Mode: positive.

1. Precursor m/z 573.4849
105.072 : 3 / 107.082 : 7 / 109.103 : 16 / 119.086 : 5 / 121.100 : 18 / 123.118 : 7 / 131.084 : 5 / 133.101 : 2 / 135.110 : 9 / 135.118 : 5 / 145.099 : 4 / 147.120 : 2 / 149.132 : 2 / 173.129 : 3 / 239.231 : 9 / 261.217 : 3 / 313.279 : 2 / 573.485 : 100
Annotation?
Ion formula probably C37H65O4+. A better scan would help confirm this. Observed at 3.7 min. Collision energy 20.

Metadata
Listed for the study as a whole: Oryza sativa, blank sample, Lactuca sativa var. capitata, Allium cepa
Acquired on: Waters Xevo G2 Q-Tof
Sample: tissue: leaf, stem; growth med: soil (promix and vermiculite); organism: Momordica charantia var. pavel; cultivar: Shimasanngo
Title: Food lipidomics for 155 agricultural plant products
